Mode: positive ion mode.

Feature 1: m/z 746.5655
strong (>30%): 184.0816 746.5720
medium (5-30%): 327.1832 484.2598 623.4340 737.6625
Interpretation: Best ion formula, uncertain: C41H81NO8P+. A better scan would help confirm this. Retention time: 3099 s.

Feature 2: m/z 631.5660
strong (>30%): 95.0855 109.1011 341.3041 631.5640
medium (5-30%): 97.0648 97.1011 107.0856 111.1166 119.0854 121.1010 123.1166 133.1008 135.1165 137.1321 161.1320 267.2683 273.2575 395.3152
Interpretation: Likely formula C41H76O5 ([M+H-H2O]+, ion C41H75O4+). Class: Glycerolipids. Confidence 0.91. Retention time: 3111 s.

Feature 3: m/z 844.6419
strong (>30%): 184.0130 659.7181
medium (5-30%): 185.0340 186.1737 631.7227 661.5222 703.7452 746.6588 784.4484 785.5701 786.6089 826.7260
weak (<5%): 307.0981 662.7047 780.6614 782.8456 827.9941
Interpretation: Best ion formula, uncertain: C47H91NO9P+. A better scan would help confirm this. Confidence 0.72. Retention time: 3117 s.

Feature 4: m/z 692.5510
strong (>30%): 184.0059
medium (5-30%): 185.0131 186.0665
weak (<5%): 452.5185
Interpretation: Best ion formula, uncertain: C38H77NO7P+. The selected precursor is its M+2 isotope peak. Retention time: 3123 s.

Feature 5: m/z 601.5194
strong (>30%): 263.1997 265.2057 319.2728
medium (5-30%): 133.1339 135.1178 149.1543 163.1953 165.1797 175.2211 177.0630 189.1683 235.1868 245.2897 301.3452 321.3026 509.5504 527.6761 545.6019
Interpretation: Best ion formula, uncertain: C39H69O4+. Retention time: 3145 s.

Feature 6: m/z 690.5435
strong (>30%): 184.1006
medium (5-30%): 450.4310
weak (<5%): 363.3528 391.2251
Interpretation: Best ion formula, uncertain: C38H77NO7P+. Confidence 0.88. Retention time: 3152 s.

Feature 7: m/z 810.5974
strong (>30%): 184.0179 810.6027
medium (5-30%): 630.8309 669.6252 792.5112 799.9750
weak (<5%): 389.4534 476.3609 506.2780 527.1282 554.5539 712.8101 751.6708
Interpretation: Best ion formula, uncertain: C46H85NO8P+. A better scan would help confirm this. Much of the strong signal is not assigned to this ion. Retention time: 3165 s.

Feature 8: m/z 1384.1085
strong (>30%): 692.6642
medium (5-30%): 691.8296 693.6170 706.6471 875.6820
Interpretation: The ion is C76H157N2O14P2+. Another ion of the same compound would help confirm this. Much of the strong signal is not assigned to this ion. Retention time: 3167 s.

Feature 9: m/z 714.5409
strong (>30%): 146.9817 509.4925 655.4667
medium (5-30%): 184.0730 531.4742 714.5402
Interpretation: Likely the lipid PC O-30:0 (C38H78NO7P, [M+Na]+). Confidence 0.89. Retention time: 3178 s.

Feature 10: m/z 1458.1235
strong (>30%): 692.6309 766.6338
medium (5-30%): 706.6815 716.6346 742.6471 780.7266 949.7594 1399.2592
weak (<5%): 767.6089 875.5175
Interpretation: Best ion formula, uncertain: C80H160N2NaO14P2+. Another ion of the same compound would help confirm this. Much of the strong signal is not assigned to this ion. Retention time: 3188 s.

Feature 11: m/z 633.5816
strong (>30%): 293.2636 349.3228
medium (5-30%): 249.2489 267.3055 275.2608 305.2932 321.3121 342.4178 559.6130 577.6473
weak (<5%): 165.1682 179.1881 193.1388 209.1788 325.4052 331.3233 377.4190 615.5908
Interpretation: Best ion formula, uncertain: C41H77O4+. A better scan would help confirm this. Retention time: 3194 s.

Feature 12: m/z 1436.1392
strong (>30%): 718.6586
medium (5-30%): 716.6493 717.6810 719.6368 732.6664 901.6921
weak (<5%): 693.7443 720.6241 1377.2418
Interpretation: Best ion formula, uncertain: C80H161N2O14P2+. Another ion of the same compound would help confirm this. Much of the strong signal is not assigned to this ion. Retention time: 3196 s.

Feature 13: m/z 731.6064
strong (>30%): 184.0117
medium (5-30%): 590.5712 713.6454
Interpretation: Best ion formula, uncertain: C41H84N2O6P+. A better scan would help confirm this. Retention time: 3200 s.

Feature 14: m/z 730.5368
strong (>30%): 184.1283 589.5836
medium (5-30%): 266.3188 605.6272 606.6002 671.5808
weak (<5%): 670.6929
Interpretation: The ion is C40H77NO8P+. A better scan would help confirm this. Retention time: 3200 s.

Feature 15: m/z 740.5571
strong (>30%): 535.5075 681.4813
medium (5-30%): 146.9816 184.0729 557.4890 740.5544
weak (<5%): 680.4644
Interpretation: A weak lead: PC O-32:1, C40H80NO7P, [M+Na]+. Confidence 0.55. Retention time: 3200 s.

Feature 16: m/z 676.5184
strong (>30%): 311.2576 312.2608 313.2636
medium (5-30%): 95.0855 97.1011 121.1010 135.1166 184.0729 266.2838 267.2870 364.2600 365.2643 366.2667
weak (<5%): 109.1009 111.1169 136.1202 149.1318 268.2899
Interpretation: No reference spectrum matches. Formula: undetermined. Fragments with one fitting formula: 135.1166 C10H15+, 121.1010 C9H13+, 97.1011 C7H13+, 95.0855 C7H11+. Retention time: 3205 s.

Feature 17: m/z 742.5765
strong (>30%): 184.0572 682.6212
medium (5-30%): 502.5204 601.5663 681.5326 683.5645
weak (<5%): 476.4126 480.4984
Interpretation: Best ion formula, uncertain: C42H81NO7P+. A better scan would help confirm this. Retention time: 3207 s.

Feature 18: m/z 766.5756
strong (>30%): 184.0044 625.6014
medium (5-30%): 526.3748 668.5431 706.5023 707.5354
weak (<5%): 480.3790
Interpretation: Best ion formula, uncertain: C44H81NO7P+. Retention time: 3211 s.

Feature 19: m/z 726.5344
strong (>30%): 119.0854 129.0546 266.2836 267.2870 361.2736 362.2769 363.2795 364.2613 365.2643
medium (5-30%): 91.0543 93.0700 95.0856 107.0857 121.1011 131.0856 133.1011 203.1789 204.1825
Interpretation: Best ion formula, uncertain: C41H75NO7P+. The selected precursor is its M+2 isotope peak. Confidence 0.56. Retention time: 3211 s.

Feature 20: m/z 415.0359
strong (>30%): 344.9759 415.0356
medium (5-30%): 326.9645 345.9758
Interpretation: Reads as inorganic or metal-containing ion. Confidence 0.80. Retention time: 3219 s.

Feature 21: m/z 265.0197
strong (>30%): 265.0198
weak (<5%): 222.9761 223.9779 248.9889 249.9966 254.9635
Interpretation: Reads as inorganic or metal-containing ion. Confidence 0.80. Retention time: 3223 s.

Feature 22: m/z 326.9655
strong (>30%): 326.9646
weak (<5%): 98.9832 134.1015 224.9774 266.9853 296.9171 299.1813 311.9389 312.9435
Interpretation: Reads as inorganic or metal-containing ion. Confidence 0.80. Retention time: 3227 s.

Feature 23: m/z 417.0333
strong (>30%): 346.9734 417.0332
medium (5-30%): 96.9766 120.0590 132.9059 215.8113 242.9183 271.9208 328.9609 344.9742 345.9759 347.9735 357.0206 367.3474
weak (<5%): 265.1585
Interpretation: Reads as inorganic or metal-containing ion. Confidence 0.80. Retention time: 3230 s.

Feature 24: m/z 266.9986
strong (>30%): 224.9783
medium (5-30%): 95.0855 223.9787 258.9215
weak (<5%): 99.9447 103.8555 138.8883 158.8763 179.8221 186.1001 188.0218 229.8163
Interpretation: Reads as inorganic or metal-containing ion. A better scan would help confirm this. Confidence 0.78. Retention time: 3231 s.

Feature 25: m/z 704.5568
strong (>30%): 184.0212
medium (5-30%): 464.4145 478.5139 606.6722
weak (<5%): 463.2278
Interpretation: Best ion formula, uncertain: C39H79NO7P+. A better scan would help confirm this. Much of the strong signal is not assigned to this ion. Retention time: 3231 s.

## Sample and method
Source: Homo sapiens
Acquired on: LTQ Orbitrap Velos
Preparation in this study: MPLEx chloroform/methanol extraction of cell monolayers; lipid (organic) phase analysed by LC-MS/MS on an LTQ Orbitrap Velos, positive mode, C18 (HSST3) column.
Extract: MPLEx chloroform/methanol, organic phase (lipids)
Treatment: pandemic H1N1 influenza virus (Cal04)
Material: cultured lung cells, lipid extract
Time: 24 h
Method: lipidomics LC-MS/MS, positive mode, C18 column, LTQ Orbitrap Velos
Strain: Calu-3
Title: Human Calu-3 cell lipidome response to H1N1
